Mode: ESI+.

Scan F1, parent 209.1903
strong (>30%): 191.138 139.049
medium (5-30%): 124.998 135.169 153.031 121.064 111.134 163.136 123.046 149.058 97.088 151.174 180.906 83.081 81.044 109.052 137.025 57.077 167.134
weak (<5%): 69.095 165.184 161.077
The ion is C14H25O+. A better scan would help confirm this. Some main peaks are unassigned, so the spectrum may be mixed. Observed at 13.1 min.

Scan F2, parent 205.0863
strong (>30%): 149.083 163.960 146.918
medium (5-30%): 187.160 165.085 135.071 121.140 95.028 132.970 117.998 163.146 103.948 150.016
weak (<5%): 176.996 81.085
Tentative composition C12H13O3+. A better scan would help confirm this. Some main peaks are unassigned, so the spectrum may be mixed. Observed at 13.3 min.

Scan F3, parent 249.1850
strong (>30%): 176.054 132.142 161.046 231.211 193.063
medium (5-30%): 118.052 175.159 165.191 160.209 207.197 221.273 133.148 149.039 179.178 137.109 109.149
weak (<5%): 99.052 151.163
The ion is C16H25O2+. A better scan would help confirm this. Some main peaks are unassigned, so the spectrum may be mixed. Observed at 12.7 min.

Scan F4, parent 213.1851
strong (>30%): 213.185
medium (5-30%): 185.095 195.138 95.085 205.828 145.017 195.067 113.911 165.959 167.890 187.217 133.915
Tentative composition C13H25O2+. Observed at 13.0 min.

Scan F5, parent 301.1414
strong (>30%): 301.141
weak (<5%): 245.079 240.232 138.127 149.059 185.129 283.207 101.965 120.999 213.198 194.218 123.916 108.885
Tentative composition C16H22NaO4+. Observed at 13.3 min.

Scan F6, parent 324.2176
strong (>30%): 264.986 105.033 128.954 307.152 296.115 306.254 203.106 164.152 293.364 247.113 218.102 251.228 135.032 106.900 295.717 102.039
Tentative composition C18H30NO4+. A better scan would help confirm this. Observed at 13.3 min.

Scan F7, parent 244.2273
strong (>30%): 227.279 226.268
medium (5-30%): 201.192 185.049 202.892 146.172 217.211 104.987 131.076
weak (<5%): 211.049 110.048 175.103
Tentative composition C14H30NO2+. Some main peaks are unassigned, so the spectrum may be mixed. Observed at 12.8 min.

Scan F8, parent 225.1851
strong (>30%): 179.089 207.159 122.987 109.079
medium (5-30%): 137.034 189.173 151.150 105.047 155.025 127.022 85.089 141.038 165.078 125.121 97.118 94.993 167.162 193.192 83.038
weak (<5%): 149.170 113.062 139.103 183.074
The ion is C14H25O2+. A better scan would help confirm this. Some main peaks are unassigned, so the spectrum may be mixed. Observed at 12.9 min.

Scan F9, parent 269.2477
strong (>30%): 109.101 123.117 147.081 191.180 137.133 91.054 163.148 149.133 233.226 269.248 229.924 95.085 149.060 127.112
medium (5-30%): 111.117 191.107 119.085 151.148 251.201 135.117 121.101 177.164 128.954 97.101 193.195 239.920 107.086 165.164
C17H33O2+; most likely C17H32O2 as [M+H]+. No structure assigned. Confidence 0.85. Observed at 12.7 min.
Peaks:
  m/z 269.248 precursor
  m/z 233.226 C17H29+ (2 H2O lost)
  m/z 193.195 C14H25+ (C3H8O2 lost)
  m/z 191.180 C14H23+ (C3H10O2 lost)
  m/z 165.164 C12H21+ (C5H12O2 lost)
  m/z 151.148 C11H19+ (C6H14O2 lost)
  m/z 137.133 C10H17+ (C7H16O2 lost)
  m/z 135.117 C10H15+ (C7H18O2 lost)
  m/z 127.112 C8H15O+ (C9H18O lost)
  m/z 123.117 C9H15+ (C8H18O2 lost)
  m/z 121.101 C9H13+ (C8H20O2 lost)
  m/z 119.085 C9H11+ (C8H22O2 lost)
  m/z 111.117 C8H15+ (C9H18O2 lost)
  m/z 109.101 C8H13+ (C9H20O2 lost)
  m/z 107.086 C8H11+ (C9H22O2 lost)
  m/z 97.101 C7H13+ (C10H20O2 lost)
  m/z 95.085 C7H11+ (C10H22O2 lost)
  m/z 91.054 C7H7+ (C10H26O2 lost)

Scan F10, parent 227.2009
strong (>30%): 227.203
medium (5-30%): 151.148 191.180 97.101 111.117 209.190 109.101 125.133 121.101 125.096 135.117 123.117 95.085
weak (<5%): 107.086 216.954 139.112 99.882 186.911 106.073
Candidate ion formulas, none certain: C14H27O2+, score 0.95. If C14H27O2+: peaks explained: 209.190 C14H25O+, 191.180 C14H23+, 151.148 C11H19+, 139.112 C9H15O+, 125.133 C9H17+, 125.096 C8H13O+, 123.117 C9H15+, 121.101 C9H13+, 111.117 C8H15+, 109.101 C8H13+, 107.086 C8H11+, 97.101 C7H13+, 95.085 C7H11+. Mass differences fit H2O to 209.190, 2 H2O to 191.180. Observed at 13.0 min.

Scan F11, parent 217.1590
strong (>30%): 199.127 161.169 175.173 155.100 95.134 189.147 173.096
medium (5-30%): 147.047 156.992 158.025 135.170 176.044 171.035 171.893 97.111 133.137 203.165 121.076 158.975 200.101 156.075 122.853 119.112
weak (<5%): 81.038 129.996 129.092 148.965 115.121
The ion is C15H21O+. A better scan would help confirm this. Some main peaks are unassigned, so the spectrum may be mixed. Observed at 12.7 min.

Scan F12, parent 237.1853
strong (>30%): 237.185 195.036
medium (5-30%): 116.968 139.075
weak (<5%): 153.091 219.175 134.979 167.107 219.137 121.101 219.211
C15H25O2+; most likely C15H24O2 as [M+H]+. No structure assigned. Observed at 13.5 min.

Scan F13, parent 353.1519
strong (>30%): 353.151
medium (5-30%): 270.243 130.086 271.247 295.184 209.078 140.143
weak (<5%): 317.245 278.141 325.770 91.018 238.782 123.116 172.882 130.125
Fragments with one fitting formula: 140.143 C9H18N+, 130.086 C6H12NO2+, 123.116 C9H15+. Observed at 13.0 min.

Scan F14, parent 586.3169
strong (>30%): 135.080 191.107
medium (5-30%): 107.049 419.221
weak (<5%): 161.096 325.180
[M+NH4]+ of C36H40O6; best candidate, uncertain: CC(C)(c1ccc(O)cc1)c1ccc(OCC(O)COc2ccc(C(C)(C)c3ccc(OCC4CO4)cc3)cc2)cc1. Likely class: Benzene and substituted derivatives. Confidence 0.57. Observed at 13.2 min.
Chance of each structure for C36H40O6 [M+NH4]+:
  CC(C)(c1ccc(O)cc1)c1ccc(OCC(O)COc2ccc(C(C)(C)c3ccc(OCC4CO4)cc3)cc2)cc1 (0.57)
  CC1(C)c2ccc(cc2)OCC(O)COc2ccc(cc2)C(C)(C)c2ccc(cc2)OCC(O)COc2ccc1cc2 (0.12)
  something else (0.31)
Peaks:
  m/z 419.221 C27H31O4+ (C9H13NO2 lost)
  m/z 191.107 C12H15O2+
  m/z 135.080 C9H11O+
  m/z 107.049 C7H7O+

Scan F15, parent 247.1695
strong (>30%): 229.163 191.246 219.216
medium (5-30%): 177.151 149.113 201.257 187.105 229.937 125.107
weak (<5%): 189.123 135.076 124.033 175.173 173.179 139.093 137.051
The ion is C16H23O2+. A better scan would help confirm this. Some main peaks are unassigned, so the spectrum may be mixed. Observed at 13.2 min.

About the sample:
Organism or sample type: Homo sapiens
Instrument: LTQ Orbitrap Velos
Time: 36 h
Material: primary lung fibroblasts
Treatment: icMERS-CoV infection
Method: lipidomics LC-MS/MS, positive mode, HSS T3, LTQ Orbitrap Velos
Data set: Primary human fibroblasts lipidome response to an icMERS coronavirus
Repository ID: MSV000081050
